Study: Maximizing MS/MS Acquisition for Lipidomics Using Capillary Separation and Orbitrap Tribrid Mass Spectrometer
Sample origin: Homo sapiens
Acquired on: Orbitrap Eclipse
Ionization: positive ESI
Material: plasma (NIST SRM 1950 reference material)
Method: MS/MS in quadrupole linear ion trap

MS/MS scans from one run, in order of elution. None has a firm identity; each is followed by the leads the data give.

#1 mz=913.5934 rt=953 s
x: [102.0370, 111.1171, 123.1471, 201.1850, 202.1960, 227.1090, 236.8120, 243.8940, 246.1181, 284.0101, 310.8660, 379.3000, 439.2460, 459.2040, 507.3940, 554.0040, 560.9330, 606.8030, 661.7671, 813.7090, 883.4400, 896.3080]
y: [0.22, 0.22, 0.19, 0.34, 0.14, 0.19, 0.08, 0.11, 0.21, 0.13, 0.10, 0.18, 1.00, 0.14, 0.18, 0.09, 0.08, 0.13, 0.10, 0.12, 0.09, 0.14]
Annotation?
No confident formula. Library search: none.

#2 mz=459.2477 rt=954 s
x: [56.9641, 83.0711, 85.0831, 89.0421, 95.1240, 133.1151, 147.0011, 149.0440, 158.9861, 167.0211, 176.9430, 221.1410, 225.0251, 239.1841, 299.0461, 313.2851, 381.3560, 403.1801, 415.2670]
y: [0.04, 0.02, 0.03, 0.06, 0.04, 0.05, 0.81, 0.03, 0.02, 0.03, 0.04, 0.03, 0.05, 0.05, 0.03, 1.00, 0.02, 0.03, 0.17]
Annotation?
Reads as siloxane background ion. This scan alone may not settle the call. (p = 0.93)

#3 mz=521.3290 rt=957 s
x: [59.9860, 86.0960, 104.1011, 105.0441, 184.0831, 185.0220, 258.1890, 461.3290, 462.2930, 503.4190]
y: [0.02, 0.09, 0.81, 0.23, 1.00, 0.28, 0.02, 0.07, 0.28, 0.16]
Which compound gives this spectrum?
No confident formula. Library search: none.

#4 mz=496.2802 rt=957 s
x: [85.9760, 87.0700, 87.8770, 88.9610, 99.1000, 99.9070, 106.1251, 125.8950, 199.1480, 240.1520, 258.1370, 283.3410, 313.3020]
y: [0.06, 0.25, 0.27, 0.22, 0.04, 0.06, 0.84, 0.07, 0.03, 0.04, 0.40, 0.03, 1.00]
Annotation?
Composition C24H44NNaO6P+; not identified further. This scan alone may not settle the call. Much of the strong signal is not assigned to this ion.

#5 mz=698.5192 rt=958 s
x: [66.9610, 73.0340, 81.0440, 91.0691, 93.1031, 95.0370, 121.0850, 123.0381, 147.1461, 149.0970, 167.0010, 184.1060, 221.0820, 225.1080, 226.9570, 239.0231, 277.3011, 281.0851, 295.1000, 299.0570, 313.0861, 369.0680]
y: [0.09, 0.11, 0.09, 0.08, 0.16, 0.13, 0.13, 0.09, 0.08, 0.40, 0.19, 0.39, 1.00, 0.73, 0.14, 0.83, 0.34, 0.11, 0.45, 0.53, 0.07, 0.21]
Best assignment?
No confident formula. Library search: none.

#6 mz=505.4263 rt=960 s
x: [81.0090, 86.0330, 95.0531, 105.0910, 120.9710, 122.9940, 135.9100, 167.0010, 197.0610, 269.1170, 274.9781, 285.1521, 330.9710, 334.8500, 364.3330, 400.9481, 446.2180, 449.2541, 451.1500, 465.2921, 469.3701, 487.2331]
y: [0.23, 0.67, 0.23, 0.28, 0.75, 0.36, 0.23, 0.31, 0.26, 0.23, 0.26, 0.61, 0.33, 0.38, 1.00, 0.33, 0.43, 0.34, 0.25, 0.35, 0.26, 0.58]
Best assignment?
No confident formula. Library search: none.

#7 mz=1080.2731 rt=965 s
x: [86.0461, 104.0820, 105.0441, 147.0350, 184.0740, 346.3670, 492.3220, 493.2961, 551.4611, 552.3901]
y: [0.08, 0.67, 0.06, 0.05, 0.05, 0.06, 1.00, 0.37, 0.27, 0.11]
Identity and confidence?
No confident formula. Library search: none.

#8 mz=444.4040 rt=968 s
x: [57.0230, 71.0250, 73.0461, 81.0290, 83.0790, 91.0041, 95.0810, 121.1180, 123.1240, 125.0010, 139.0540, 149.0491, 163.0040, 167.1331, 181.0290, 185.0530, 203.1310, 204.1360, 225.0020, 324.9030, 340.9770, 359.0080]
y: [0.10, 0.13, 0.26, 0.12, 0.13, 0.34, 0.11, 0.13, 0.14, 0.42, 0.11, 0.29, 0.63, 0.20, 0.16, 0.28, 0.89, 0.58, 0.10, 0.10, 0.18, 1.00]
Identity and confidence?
Tentative composition C26H54NO4+. Much of the strong signal is not assigned to this ion.

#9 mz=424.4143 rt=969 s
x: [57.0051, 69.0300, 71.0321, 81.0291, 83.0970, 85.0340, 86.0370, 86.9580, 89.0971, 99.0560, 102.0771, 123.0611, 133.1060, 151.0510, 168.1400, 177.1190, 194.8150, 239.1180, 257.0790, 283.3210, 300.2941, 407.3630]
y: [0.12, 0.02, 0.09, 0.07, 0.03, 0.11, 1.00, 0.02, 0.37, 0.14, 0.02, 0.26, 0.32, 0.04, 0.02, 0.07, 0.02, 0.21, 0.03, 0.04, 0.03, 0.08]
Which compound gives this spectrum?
Tentative composition C27H54NO2+. This scan alone may not settle the call.

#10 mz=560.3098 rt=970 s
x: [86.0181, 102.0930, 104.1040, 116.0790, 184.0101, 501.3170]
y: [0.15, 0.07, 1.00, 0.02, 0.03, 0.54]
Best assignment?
Tentative composition C26H52KNO7P+. This scan alone may not settle the call. Much of the strong signal is not assigned to this ion.

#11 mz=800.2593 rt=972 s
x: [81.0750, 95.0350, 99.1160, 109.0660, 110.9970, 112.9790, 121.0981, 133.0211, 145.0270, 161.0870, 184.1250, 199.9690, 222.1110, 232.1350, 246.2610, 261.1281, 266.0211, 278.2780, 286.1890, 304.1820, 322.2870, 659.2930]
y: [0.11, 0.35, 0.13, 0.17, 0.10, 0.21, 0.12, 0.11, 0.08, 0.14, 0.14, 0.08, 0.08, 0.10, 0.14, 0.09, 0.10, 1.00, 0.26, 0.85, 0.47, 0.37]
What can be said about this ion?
No confident formula. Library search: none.

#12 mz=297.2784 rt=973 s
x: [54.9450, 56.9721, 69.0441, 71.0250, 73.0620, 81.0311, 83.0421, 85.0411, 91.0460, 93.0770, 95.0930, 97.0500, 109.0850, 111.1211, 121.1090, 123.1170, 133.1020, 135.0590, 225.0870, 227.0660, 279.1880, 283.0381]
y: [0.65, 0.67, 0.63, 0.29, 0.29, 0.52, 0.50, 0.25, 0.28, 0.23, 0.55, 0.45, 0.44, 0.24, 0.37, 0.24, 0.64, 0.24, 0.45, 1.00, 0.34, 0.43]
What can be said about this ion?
No confident formula. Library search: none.

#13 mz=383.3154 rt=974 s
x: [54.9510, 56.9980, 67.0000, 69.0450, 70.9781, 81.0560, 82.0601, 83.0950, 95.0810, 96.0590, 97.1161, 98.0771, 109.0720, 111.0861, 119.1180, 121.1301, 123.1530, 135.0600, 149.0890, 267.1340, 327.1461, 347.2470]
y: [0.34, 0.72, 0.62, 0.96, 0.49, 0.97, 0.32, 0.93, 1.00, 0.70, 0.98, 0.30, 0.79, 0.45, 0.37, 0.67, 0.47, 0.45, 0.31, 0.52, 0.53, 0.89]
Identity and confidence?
No confident formula. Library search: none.

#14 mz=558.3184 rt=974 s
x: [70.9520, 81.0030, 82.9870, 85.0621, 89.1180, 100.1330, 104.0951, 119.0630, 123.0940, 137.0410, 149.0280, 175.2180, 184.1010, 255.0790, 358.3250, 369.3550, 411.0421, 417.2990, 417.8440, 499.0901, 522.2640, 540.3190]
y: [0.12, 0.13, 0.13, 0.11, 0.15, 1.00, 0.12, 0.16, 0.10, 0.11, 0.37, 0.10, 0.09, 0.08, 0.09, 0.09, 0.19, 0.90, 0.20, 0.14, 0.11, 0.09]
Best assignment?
Precursor loses C2H8NO4P to 417.2990. No confident formula. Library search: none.

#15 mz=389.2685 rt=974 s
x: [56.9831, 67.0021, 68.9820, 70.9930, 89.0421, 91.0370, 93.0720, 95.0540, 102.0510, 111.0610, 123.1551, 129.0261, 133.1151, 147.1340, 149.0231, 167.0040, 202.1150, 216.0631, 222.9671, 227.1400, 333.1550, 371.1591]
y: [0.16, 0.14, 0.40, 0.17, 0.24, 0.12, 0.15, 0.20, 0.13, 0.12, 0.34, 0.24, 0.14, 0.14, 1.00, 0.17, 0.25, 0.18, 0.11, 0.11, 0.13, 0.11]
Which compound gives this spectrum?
Tentative composition C24H37O4+. Much of the strong signal is not assigned to this ion.

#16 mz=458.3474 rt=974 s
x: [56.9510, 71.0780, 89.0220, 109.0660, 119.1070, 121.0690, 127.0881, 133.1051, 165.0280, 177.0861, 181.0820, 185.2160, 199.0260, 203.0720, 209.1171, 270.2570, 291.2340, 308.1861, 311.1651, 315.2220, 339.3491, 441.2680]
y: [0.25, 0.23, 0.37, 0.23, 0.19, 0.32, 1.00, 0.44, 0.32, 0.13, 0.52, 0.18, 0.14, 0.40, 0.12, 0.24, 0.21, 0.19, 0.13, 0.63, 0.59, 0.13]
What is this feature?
No confident formula. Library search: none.

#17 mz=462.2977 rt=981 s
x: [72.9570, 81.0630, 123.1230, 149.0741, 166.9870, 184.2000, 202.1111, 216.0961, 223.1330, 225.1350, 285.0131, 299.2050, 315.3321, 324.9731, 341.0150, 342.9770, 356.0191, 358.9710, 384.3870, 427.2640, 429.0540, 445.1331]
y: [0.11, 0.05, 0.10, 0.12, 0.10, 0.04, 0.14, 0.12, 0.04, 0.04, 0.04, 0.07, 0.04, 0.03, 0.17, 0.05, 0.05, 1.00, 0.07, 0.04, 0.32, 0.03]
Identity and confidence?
Tentative composition C23H45NO6P+. This ion alone may not settle the call. Much of the strong signal is not assigned to this ion.

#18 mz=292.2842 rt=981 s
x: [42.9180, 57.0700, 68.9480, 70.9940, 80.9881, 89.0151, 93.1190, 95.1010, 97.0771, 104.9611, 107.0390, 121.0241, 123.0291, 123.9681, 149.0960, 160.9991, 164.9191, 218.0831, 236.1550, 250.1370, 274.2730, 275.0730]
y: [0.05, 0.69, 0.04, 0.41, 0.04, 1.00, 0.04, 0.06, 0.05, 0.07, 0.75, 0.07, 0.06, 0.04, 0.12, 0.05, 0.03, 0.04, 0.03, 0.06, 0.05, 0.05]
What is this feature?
No confident formula. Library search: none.

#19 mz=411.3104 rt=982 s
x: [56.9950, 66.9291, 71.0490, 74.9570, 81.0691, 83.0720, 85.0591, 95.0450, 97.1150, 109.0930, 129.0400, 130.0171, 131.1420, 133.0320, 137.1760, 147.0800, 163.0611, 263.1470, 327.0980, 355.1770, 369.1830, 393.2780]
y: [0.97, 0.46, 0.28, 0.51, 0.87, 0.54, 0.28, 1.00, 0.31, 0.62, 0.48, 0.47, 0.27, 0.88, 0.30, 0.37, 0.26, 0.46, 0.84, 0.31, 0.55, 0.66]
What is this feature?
No confident formula. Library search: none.

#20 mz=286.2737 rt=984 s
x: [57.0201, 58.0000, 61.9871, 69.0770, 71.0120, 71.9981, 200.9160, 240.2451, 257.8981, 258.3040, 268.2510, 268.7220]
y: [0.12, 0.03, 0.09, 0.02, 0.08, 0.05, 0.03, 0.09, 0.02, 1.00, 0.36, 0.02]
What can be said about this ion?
Tentative composition C17H36NO2+. Much of the strong signal is not assigned to this ion.

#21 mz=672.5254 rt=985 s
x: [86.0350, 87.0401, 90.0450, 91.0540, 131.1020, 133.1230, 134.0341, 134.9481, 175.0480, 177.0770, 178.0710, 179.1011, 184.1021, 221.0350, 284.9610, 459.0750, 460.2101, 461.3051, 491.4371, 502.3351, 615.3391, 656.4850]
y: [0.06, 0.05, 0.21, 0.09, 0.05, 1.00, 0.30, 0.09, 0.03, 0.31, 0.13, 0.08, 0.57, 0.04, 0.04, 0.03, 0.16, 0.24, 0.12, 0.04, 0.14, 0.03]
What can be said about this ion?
No confident formula. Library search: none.

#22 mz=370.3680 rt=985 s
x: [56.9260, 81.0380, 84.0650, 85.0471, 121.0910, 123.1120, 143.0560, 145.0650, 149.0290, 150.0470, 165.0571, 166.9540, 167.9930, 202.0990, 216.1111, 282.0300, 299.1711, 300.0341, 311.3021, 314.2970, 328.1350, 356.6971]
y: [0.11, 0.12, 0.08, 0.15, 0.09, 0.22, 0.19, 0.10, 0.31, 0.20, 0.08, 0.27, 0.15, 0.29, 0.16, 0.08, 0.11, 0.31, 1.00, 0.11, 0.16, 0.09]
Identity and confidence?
Tentative composition C23H48NO2+. Much of the strong signal is not assigned to this ion.
